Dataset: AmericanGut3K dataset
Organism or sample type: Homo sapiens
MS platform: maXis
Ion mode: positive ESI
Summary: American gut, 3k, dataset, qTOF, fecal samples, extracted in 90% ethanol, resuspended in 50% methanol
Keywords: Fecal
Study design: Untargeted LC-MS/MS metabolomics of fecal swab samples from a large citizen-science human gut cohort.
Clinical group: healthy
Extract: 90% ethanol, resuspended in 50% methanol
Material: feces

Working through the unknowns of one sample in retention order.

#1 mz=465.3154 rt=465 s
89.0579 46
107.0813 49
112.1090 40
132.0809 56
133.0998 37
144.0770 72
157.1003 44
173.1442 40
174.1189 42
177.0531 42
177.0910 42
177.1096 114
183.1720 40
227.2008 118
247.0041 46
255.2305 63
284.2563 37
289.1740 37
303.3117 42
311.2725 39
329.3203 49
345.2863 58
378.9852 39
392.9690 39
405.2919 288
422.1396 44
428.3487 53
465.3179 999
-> Best ion formula, uncertain: C25H46NaO6+. This scan alone may not settle the call.

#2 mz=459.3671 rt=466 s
123.1152 51
125.1326 48 C9H17+
155.0929 41
263.2725 64 C19H35+
309.2780 999 C20H37O2+
310.2823 191
311.2843 101
429.3111 41
-> Likely formula C26H50O6 ([M+H]+, ion C26H51O6+). Likely class: Fatty Acyls.

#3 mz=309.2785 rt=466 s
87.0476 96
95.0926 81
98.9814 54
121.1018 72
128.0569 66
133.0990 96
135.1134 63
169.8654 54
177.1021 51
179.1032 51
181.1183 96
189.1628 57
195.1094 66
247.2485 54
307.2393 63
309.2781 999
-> Best ion formula, uncertain: C20H37O2+. This scan alone may not settle the call.

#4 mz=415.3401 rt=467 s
133.0844 102
177.1116 43
309.2787 999 C20H37O2+
310.2842 280
373.3245 43
-> Tentatively 2-[2-(2-hydroxyethoxy)ethoxy]ethyl (Z)-octadec-9-enoate, CCCCCCCCC=CCCCCCCCC(=O)OCCOCCOCCO or a related isomer (C24H46O5, [M+H]+). Likely class: Fatty Acyls.
Possible structures for C24H46O5 [M+H]+ (probability): 2-[2-(2-hydroxyethoxy)ethoxy]ethyl (Z)-octadec-9-enoate, CCCCCCCCC=CCCCCCCCC(=O)OCCOCCOCCO, p=0.63; other, p=0.37

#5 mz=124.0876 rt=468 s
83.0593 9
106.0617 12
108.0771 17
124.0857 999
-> Best ion formula, uncertain: C6H10N3+. This scan alone may not settle the call.

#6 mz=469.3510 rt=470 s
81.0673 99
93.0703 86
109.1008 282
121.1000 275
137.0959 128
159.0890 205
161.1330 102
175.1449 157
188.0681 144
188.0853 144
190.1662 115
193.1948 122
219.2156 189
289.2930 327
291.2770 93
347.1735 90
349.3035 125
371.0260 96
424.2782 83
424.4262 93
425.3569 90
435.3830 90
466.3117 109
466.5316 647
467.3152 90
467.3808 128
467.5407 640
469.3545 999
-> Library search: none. No formula scored well. Small ions: 137.0959 C9H13O+, 121.1000 C9H13+, 109.1008 C8H13+, 93.0703 C7H9+.

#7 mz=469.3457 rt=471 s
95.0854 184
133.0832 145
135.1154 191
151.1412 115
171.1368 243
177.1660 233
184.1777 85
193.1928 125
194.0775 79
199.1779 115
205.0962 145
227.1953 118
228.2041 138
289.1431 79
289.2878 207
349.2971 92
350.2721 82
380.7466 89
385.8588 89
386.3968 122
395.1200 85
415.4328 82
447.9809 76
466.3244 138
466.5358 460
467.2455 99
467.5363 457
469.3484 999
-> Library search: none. No formula scored well. Small ions: 135.1154 C10H15+, 95.0854 C7H11+.

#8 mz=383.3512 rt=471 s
81.0688 76 C6H9+
83.0859 59 C6H11+
87.0437 79 C4H7O2+
89.0614 91
98.0766 97
109.1007 999 C8H13+
109.1209 103
110.1069 67
125.1308 91
127.1102 240 C8H15O+
149.0920 88
159.0666 56
169.1803 50
175.1026 108
193.1854 79
239.2301 100
255.1136 53
284.1767 103
338.3385 120
339.3440 73
347.7855 50
363.3156 70
365.3506 53
381.0305 67
383.3501 205 C24H47O3+ precursor
-> Best ion formula, uncertain: C24H47O3+.

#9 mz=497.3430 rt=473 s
80.0555 47
81.0702 43 C6H9+
89.0588 196
96.0882 40
109.1019 66
133.0861 442
139.1485 39 C10H19+
175.0973 47
177.1121 102
311.2939 966 C20H39O2+
312.2961 225
314.3017 45
415.2549 51
494.3108 178
494.5678 237
494.8155 147
495.3292 90
495.5768 45
497.3441 999 C26H50NaO7+ precursor
-> Best ion formula, uncertain: C26H50NaO7+. Another ion of the same compound would help confirm this.

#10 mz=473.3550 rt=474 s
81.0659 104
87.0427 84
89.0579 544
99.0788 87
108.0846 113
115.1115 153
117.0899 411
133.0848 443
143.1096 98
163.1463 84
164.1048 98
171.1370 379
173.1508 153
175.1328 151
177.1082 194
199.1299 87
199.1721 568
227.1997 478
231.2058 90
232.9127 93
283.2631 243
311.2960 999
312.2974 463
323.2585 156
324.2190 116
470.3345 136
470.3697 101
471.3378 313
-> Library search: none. No formula scored well. Small ions: 87.0427 C4H7O2+.

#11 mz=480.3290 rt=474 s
89.0582 319
103.0384 155 C4H7O3+
111.1130 79
113.1334 96
125.1345 68
133.0873 102
141.1634 65 C10H21+
144.0801 96
147.0657 113
151.0806 71
171.1415 99
185.0936 130
193.1448 104 C12H19NO+•
194.1128 102
206.1150 99
219.1211 68 C10H19O5+
227.2012 237
239.1483 65 C10H23O6+
247.2380 65
267.2686 141 C18H35O+
268.2621 68 C17H34NO+
283.1688 65
283.2592 79
289.1430 93
311.2934 999 C20H39O2+
312.2968 282
333.1682 104
361.3068 68 C24H41O2+
-> Best ion formula, uncertain: C27H46NO6+. This scan alone may not settle the call.

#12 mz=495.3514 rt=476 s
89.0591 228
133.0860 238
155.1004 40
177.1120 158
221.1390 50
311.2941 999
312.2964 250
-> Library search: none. No formula scored well. Small ions: 89.0591 C4H9O2+.

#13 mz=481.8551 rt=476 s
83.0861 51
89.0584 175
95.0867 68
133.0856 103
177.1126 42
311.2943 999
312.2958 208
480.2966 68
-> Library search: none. No formula scored well. Small ions: 89.0584 C4H9O2+, 83.0861 C6H11+.

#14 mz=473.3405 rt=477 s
89.0595 189
133.0853 204
177.1113 144
221.1382 40
311.2932 999 C20H39O2+
312.2980 219
-> Best ion formula, uncertain: C28H45N2O4+. This scan alone may not settle the call.

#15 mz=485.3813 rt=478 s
97.1000 41 C7H13+
133.0873 25
210.1158 27
311.2936 557 C20H39O2+
312.2974 87
482.4059 25
485.3811 999 C28H53O6+ precursor
-> Best ion formula, uncertain: C28H53O6+. This scan alone may not settle the call.
Possible structures for C28H52O6 [M+H]+ (probability): C=C(C)C(=O)OCCOCCOCCOC(=O)CCCCCCCCCCCCCCCCC, p=0.20; other, p=0.80
